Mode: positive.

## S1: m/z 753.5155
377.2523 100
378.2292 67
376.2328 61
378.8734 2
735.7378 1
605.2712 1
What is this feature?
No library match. Formula candidates: C41H74N2O8P+ (score 0.13, explains 88%). Elutes at 7.6 min.

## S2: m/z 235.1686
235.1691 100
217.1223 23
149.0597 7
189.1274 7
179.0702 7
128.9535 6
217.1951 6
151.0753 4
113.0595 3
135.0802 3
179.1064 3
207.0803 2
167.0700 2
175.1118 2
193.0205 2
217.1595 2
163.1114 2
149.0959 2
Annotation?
Ion C15H23O2+, likely [M+H]+ of C15H22O2; structure open. Elutes at 7.9 min.

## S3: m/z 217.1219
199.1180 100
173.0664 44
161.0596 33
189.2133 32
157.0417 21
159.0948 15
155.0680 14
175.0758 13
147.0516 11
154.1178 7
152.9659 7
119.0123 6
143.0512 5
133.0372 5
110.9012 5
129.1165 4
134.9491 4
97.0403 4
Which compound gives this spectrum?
Best ion formula, uncertain: C14H17O2+. A better scan would help confirm this. Much of the strong signal is not assigned to this ion. Elutes at 7.4 min.

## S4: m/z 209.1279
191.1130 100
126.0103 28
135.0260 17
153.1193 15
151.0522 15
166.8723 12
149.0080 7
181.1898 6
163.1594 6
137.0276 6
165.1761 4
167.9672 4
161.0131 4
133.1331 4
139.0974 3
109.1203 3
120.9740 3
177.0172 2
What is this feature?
Best ion formula, uncertain: C11H17N2O2+. Much of the strong signal is not assigned to this ion. Elutes at 7.6 min.

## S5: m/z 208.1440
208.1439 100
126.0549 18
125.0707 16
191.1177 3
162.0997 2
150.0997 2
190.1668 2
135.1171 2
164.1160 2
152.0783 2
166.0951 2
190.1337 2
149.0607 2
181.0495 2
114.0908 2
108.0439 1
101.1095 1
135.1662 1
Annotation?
Best ion formula, uncertain: C11H18N3O+. Elutes at 7.6 min.

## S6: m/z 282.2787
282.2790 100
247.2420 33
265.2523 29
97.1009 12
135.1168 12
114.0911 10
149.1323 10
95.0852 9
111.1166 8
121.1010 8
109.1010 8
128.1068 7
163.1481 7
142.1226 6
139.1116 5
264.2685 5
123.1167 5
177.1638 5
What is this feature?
Tentatively the lipid FA 18:1 amide (C18H35NO, [M+H]+). Elutes at 7.7 min.

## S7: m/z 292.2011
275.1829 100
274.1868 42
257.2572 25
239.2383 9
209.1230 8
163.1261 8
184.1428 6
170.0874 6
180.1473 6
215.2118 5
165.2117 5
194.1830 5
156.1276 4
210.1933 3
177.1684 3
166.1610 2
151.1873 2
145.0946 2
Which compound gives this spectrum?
Composition C16H26N3O2+; not identified further. A better scan would help confirm this. Much of the strong signal is not assigned to this ion. Elutes at 8.0 min.

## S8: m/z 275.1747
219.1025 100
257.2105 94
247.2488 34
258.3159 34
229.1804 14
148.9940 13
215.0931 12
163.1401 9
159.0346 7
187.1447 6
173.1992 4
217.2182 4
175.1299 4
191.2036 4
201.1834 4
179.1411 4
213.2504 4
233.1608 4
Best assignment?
Best ion formula, uncertain: C16H23N2O2+. This ion alone may not settle the call. Much of the strong signal is not assigned to this ion. Elutes at 7.9 min.

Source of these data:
Organism or sample type: Homo sapiens
Mass spectrometer: LTQ Orbitrap Velos
Study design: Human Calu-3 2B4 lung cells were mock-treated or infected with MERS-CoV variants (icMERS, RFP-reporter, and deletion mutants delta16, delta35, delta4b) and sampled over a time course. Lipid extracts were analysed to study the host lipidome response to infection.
Run details: time: 3 hours; material: Calu-3 2B4 cells; treatment: mock infection; method: lipidomics, positive mode
Data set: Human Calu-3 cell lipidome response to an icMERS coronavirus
